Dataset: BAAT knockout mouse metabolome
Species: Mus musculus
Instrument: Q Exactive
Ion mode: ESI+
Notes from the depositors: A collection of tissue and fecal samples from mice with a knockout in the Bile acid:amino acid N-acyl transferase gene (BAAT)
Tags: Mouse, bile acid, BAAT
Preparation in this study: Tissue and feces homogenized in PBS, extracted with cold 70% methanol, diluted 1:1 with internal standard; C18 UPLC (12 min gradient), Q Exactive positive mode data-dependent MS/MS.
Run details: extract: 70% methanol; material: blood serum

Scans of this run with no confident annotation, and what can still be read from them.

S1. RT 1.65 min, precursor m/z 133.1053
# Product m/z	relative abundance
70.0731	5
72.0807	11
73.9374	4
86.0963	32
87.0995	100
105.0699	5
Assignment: Ion formula C6H14NO2+; adduct and structure open. What was isolated is the M+1 isotope of that ion.

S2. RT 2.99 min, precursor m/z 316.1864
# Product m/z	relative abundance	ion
70.0650	100	C4H8N+
86.0963	18	C5H12N+
121.1011	4	C9H13+ (C5H13N3O5 lost)
151.0391	4	C8H7O3+ (C6H19N3O2 lost)
179.0337	5
183.1498	6	C10H19N2O+ (C4H7NO4 lost)
203.1024	48	C8H15N2O4+ (C6H11NO lost)
203.1269	5	C10H19O4+ (C4H7N3O lost)
211.1444	13	C11H19N2O2+ (C3H7NO3 lost)
316.1860	17	C14H26N3O5+ (precursor)
Assignment: [M+H]+ of C14H25N3O5; a weak lead is Leu-Pro-Ser, CC(C)CC(N)C(=O)N1CCCC1C(=O)NC(CO)C(=O)O or something close to it. Class: Polypeptides.
Chance of each structure for C14H25N3O5 [M+H]+: Ile-Pro-Ser, CCC(C)C(N)C(=O)N1CCCC1C(=O)NC(CO)C(=O)O: 0.30; Leu-Pro-Ser, CC(C)CC(N)C(=O)N1CCCC1C(=O)NC(CO)C(=O)O: 0.03; other: 0.67

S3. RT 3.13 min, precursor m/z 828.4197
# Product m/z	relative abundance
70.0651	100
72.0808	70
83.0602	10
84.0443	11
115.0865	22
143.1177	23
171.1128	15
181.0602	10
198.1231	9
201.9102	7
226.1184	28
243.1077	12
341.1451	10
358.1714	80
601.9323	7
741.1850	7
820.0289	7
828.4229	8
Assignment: Fragments with one fitting formula: 171.1128 C8H15N2O2+, 143.1177 C7H15N2O+, 115.0865 C5H11N2O+, 84.0443 C4H6NO+, 83.0602 C4H7N2+, 72.0808 C4H10N+, 70.0651 C4H8N+. No formula scored well. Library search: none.

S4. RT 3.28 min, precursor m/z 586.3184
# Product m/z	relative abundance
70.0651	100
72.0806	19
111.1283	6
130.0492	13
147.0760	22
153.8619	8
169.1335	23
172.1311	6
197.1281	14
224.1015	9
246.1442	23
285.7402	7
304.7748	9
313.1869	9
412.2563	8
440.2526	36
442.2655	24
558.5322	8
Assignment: Fragments with one fitting formula: 169.1335 C9H17N2O+, 147.0760 C5H11N2O3+, 130.0492 C5H8NO3+, 72.0806 C4H10N+, 70.0651 C4H8N+. No formula scored well. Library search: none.

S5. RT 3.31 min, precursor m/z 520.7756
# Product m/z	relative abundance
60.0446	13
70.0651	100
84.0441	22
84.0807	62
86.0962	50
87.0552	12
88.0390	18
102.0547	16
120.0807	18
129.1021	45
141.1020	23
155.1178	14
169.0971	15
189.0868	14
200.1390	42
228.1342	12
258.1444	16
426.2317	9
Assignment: Fragments with one fitting formula: 169.0971 C8H13N2O2+, 155.1178 C8H15N2O+, 141.1020 C7H13N2O+, 129.1021 C6H13N2O+, 120.0807 C8H10N+, 102.0547 C4H8NO2+, 88.0390 C3H6NO2+, 87.0552 C3H7N2O+, 86.0962 C5H12N+, 84.0807 C5H10N+, 84.0441 C4H6NO+, 70.0651 C4H8N+, 60.0446 C2H6NO+. No formula scored well. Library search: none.

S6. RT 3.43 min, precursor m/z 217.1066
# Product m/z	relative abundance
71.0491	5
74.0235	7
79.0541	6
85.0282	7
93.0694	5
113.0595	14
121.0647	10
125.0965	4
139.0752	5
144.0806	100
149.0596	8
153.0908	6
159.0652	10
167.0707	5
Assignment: Best ion formula, uncertain: C10H17O5+. A better scan would help confirm this. Much of the strong signal is not assigned to this ion.

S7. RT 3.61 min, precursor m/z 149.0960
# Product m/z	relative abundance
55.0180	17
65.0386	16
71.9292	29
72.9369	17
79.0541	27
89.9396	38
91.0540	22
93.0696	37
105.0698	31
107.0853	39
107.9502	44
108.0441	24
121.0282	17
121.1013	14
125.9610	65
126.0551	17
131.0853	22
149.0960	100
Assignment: Ion formula C10H13O+; adduct and structure open.

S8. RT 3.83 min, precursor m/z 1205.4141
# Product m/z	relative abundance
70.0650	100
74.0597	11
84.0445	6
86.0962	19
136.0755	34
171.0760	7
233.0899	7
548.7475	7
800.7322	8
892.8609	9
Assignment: Fragments with one fitting formula: 171.0760 C7H11N2O3+, 136.0755 C8H10NO+, 86.0962 C5H12N+, 84.0445 C4H6NO+, 74.0597 C3H8NO+, 70.0650 C4H8N+. No formula scored well. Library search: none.

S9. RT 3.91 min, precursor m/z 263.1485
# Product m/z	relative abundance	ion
79.0541	14	C6H7+ (C6H16O6 lost)
91.0541	12	C7H7+ (C5H16O6 lost)
93.0698	16	C7H9+ (C5H14O6 lost)
95.0489	22	C6H7O+ (C6H16O5 lost)
95.0857	10	C7H11+ (C5H12O6 lost)
107.0855	15	C8H11+ (C4H12O6 lost)
117.0698	26	C9H9+ (C3H14O6 lost)
123.0802	21	C8H11O+ (C4H12O5 lost)
131.0854	37	C10H11+ (C2H12O6 lost)
135.0800	19	C9H11O+ (C3H12O5 lost)
149.0960	24	C10H13O+ (C2H10O5 lost)
151.0757	9	C9H11O2+ (C3H12O4 lost)
159.0802	32	C11H11O+ (CH12O5 lost)
177.0907	100	C11H13O2+ (CH10O4 lost)
195.1015	38	C11H15O3+ (CH8O3 lost)
209.1182	8
213.1117	48	C11H17O4+ (CH6O2 lost)
227.1278	31	C12H19O4+ (2 H2O lost)
Assignment: C12H23O6+; most likely C12H22O6 as [M+H]+. No structure assigned.

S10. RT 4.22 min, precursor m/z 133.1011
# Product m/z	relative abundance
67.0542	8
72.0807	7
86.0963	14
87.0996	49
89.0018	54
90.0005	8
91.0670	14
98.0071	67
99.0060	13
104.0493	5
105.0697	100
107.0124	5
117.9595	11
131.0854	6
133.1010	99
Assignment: Mass differences fit C2H4 to 105.0697. Fragments with one fitting formula: 131.0854 C10H11+, 105.0697 C8H9+, 67.0542 C5H7+. No formula scored well. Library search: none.

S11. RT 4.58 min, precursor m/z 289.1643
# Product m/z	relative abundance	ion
55.0182	9	C3H3O+
67.0542	16	C5H7+
73.0283	5	C3H5O2+
79.0541	18	C6H7+
85.0281	26	C4H5O2+
91.0669	6
93.0699	30	C7H9+ (C7H16O6 lost)
101.0231	36	C4H5O3+ (C10H20O3 lost)
103.0542	9	C8H7+ (C6H18O6 lost)
105.8796	5
107.0490	11	C7H7O+ (C7H18O5 lost)
121.0647	65	C8H9O+ (C6H16O5 lost)
139.0751	15	C8H11O2+ (C6H14O4 lost)
149.0589	21	C9H9O2+ (C5H16O4 lost)
167.0702	26
185.0805	100	C9H13O4+ (C5H12O2 lost)
253.1430	20	C14H21O4+ (2 H2O lost)
Assignment: C14H25O6+; most likely C14H24O6 as [M+H]+. No structure assigned.

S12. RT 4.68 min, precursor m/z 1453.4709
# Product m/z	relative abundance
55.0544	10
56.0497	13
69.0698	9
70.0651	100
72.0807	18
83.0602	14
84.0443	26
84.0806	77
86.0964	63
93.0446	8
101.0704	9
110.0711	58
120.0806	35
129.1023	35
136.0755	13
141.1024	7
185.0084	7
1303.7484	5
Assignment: Fragments with one fitting formula: 141.1024 C7H13N2O+, 136.0755 C8H10NO+, 129.1023 C6H13N2O+, 120.0806 C8H10N+, 110.0711 C5H8N3+, 101.0704 C4H9N2O+, 93.0446 C5H5N2+, 86.0964 C5H12N+, 84.0806 C5H10N+, 84.0443 C4H6NO+, 83.0602 C4H7N2+, 72.0807 C4H10N+, 70.0651 C4H8N+, 69.0698 C5H9+, 56.0497 C3H6N+, 55.0544 C4H7+. No formula scored well. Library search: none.

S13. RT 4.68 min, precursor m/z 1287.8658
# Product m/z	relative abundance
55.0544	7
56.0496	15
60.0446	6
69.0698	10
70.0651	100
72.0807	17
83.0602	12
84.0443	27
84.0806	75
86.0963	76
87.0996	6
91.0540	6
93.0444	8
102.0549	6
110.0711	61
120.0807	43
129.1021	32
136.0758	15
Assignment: Fragments with one fitting formula: 136.0758 C8H10NO+, 129.1021 C6H13N2O+, 120.0807 C8H10N+, 110.0711 C5H8N3+, 102.0549 C4H8NO2+, 93.0444 C5H5N2+, 91.0540 C7H7+, 86.0963 C5H12N+, 84.0806 C5H10N+, 84.0443 C4H6NO+, 83.0602 C4H7N2+, 72.0807 C4H10N+, 70.0651 C4H8N+, 69.0698 C5H9+, 60.0446 C2H6NO+, 56.0496 C3H6N+, 55.0544 C4H7+. No formula scored well. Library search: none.

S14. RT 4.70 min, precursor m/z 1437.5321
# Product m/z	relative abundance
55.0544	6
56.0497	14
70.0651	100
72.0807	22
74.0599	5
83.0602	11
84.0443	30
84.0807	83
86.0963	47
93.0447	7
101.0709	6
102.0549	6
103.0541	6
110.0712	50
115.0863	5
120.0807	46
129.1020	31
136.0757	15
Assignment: Fragments with one fitting formula: 136.0757 C8H10NO+, 129.1020 C6H13N2O+, 120.0807 C8H10N+, 110.0712 C5H8N3+, 103.0541 C8H7+, 102.0549 C4H8NO2+, 101.0709 C4H9N2O+, 93.0447 C5H5N2+, 86.0963 C5H12N+, 84.0807 C5H10N+, 84.0443 C4H6NO+, 83.0602 C4H7N2+, 72.0807 C4H10N+, 70.0651 C4H8N+, 56.0497 C3H6N+, 55.0544 C4H7+. No formula scored well. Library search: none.

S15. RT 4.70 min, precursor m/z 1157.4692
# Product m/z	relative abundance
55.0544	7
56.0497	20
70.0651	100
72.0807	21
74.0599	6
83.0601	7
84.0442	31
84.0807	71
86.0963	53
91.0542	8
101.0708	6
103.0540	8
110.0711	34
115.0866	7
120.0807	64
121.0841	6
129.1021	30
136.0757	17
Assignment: Fragments with one fitting formula: 136.0757 C8H10NO+, 129.1021 C6H13N2O+, 120.0807 C8H10N+, 115.0866 C5H11N2O+, 110.0711 C5H8N3+, 103.0540 C8H7+, 101.0708 C4H9N2O+, 91.0542 C7H7+, 86.0963 C5H12N+, 84.0807 C5H10N+, 84.0442 C4H6NO+, 83.0601 C4H7N2+, 74.0599 C3H8NO+, 72.0807 C4H10N+, 70.0651 C4H8N+, 56.0497 C3H6N+, 55.0544 C4H7+. No formula scored well. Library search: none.

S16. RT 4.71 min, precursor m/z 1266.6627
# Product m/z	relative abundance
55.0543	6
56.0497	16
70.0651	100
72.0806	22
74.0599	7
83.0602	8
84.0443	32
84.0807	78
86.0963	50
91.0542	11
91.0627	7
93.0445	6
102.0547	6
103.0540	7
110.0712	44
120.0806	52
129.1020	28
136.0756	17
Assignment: Fragments with one fitting formula: 136.0756 C8H10NO+, 129.1020 C6H13N2O+, 120.0806 C8H10N+, 110.0712 C5H8N3+, 103.0540 C8H7+, 102.0547 C4H8NO2+, 93.0445 C5H5N2+, 91.0542 C7H7+, 86.0963 C5H12N+, 84.0807 C5H10N+, 84.0443 C4H6NO+, 83.0602 C4H7N2+, 74.0599 C3H8NO+, 72.0806 C4H10N+, 70.0651 C4H8N+, 56.0497 C3H6N+, 55.0543 C4H7+. No formula scored well. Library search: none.

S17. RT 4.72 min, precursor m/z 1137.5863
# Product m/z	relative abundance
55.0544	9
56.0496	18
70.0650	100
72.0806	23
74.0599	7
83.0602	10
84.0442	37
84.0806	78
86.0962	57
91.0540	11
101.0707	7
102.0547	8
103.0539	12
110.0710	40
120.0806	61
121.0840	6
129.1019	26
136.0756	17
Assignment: Fragments with one fitting formula: 136.0756 C8H10NO+, 129.1019 C6H13N2O+, 120.0806 C8H10N+, 110.0710 C5H8N3+, 103.0539 C8H7+, 102.0547 C4H8NO2+, 101.0707 C4H9N2O+, 91.0540 C7H7+, 86.0962 C5H12N+, 84.0806 C5H10N+, 84.0442 C4H6NO+, 83.0602 C4H7N2+, 74.0599 C3H8NO+, 72.0806 C4H10N+, 70.0650 C4H8N+, 56.0496 C3H6N+, 55.0544 C4H7+. No formula scored well. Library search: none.

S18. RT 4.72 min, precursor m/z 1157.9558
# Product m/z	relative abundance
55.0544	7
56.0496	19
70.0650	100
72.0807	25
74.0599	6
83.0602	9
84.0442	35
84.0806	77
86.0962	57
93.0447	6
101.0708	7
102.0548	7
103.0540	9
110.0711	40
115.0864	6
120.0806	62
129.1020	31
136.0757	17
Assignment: Fragments with one fitting formula: 136.0757 C8H10NO+, 129.1020 C6H13N2O+, 120.0806 C8H10N+, 115.0864 C5H11N2O+, 110.0711 C5H8N3+, 103.0540 C8H7+, 102.0548 C4H8NO2+, 101.0708 C4H9N2O+, 93.0447 C5H5N2+, 86.0962 C5H12N+, 84.0806 C5H10N+, 84.0442 C4H6NO+, 83.0602 C4H7N2+, 74.0599 C3H8NO+, 72.0807 C4H10N+, 70.0650 C4H8N+, 56.0496 C3H6N+, 55.0544 C4H7+. No formula scored well. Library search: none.

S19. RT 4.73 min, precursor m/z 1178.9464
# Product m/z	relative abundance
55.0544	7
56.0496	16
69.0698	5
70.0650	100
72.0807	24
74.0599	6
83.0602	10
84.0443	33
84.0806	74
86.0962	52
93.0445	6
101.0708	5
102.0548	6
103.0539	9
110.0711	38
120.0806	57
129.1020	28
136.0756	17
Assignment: Fragments with one fitting formula: 136.0756 C8H10NO+, 129.1020 C6H13N2O+, 120.0806 C8H10N+, 110.0711 C5H8N3+, 103.0539 C8H7+, 102.0548 C4H8NO2+, 101.0708 C4H9N2O+, 93.0445 C5H5N2+, 86.0962 C5H12N+, 84.0806 C5H10N+, 84.0443 C4H6NO+, 83.0602 C4H7N2+, 74.0599 C3H8NO+, 72.0807 C4H10N+, 70.0650 C4H8N+, 69.0698 C5H9+, 56.0496 C3H6N+, 55.0544 C4H7+. No formula scored well. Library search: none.

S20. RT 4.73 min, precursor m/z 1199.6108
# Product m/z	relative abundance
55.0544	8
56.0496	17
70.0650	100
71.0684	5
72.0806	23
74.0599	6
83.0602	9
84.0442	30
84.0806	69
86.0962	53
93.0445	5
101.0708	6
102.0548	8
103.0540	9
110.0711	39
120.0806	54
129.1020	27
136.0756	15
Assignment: Fragments with one fitting formula: 136.0756 C8H10NO+, 129.1020 C6H13N2O+, 120.0806 C8H10N+, 110.0711 C5H8N3+, 103.0540 C8H7+, 102.0548 C4H8NO2+, 101.0708 C4H9N2O+, 93.0445 C5H5N2+, 86.0962 C5H12N+, 84.0806 C5H10N+, 84.0442 C4H6NO+, 83.0602 C4H7N2+, 74.0599 C3H8NO+, 72.0806 C4H10N+, 70.0650 C4H8N+, 56.0496 C3H6N+, 55.0544 C4H7+. No formula scored well. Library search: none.

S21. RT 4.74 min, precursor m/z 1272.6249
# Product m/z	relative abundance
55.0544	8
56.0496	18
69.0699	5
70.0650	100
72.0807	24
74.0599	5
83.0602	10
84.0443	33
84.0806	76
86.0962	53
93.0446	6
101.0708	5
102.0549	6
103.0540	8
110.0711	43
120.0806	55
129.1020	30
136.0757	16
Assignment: Fragments with one fitting formula: 136.0757 C8H10NO+, 129.1020 C6H13N2O+, 120.0806 C8H10N+, 110.0711 C5H8N3+, 103.0540 C8H7+, 102.0549 C4H8NO2+, 101.0708 C4H9N2O+, 93.0446 C5H5N2+, 86.0962 C5H12N+, 84.0806 C5H10N+, 84.0443 C4H6NO+, 83.0602 C4H7N2+, 74.0599 C3H8NO+, 72.0807 C4H10N+, 70.0650 C4H8N+, 69.0699 C5H9+, 56.0496 C3H6N+, 55.0544 C4H7+. No formula scored well. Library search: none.

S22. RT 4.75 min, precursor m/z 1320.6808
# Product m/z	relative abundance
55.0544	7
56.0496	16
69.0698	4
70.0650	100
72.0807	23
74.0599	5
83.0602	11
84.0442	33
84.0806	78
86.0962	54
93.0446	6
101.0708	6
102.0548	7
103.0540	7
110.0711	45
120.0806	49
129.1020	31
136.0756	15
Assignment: Fragments with one fitting formula: 136.0756 C8H10NO+, 129.1020 C6H13N2O+, 120.0806 C8H10N+, 110.0711 C5H8N3+, 103.0540 C8H7+, 102.0548 C4H8NO2+, 101.0708 C4H9N2O+, 93.0446 C5H5N2+, 86.0962 C5H12N+, 84.0806 C5H10N+, 84.0442 C4H6NO+, 83.0602 C4H7N2+, 74.0599 C3H8NO+, 72.0807 C4H10N+, 70.0650 C4H8N+, 56.0496 C3H6N+, 55.0544 C4H7+. No formula scored well. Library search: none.

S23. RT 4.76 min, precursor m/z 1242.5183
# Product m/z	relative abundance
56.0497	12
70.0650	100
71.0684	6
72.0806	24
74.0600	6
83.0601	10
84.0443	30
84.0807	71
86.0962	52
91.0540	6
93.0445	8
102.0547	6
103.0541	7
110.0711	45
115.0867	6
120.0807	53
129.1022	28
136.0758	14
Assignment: Fragments with one fitting formula: 136.0758 C8H10NO+, 129.1022 C6H13N2O+, 120.0807 C8H10N+, 115.0867 C5H11N2O+, 110.0711 C5H8N3+, 103.0541 C8H7+, 102.0547 C4H8NO2+, 93.0445 C5H5N2+, 91.0540 C7H7+, 86.0962 C5H12N+, 84.0807 C5H10N+, 84.0443 C4H6NO+, 83.0601 C4H7N2+, 74.0600 C3H8NO+, 72.0806 C4H10N+, 70.0650 C4H8N+, 56.0497 C3H6N+. No formula scored well. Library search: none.

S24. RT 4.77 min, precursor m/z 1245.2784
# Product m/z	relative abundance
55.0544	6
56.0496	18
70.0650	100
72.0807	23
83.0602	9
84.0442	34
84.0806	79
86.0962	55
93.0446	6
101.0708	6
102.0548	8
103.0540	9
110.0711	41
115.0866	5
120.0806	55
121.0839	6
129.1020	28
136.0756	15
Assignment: Fragments with one fitting formula: 136.0756 C8H10NO+, 129.1020 C6H13N2O+, 120.0806 C8H10N+, 115.0866 C5H11N2O+, 110.0711 C5H8N3+, 103.0540 C8H7+, 102.0548 C4H8NO2+, 101.0708 C4H9N2O+, 93.0446 C5H5N2+, 86.0962 C5H12N+, 84.0806 C5H10N+, 84.0442 C4H6NO+, 83.0602 C4H7N2+, 72.0807 C4H10N+, 70.0650 C4H8N+, 56.0496 C3H6N+, 55.0544 C4H7+. No formula scored well. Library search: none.

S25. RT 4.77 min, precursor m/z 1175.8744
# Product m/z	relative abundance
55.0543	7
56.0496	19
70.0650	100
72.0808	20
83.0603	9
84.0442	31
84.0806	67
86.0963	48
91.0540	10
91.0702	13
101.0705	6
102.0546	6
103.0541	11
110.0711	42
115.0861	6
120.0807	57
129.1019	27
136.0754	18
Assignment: Fragments with one fitting formula: 136.0754 C8H10NO+, 129.1019 C6H13N2O+, 120.0807 C8H10N+, 115.0861 C5H11N2O+, 110.0711 C5H8N3+, 103.0541 C8H7+, 102.0546 C4H8NO2+, 101.0705 C4H9N2O+, 91.0540 C7H7+, 86.0963 C5H12N+, 84.0806 C5H10N+, 84.0442 C4H6NO+, 83.0603 C4H7N2+, 72.0808 C4H10N+, 70.0650 C4H8N+, 56.0496 C3H6N+, 55.0543 C4H7+. No formula scored well. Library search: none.
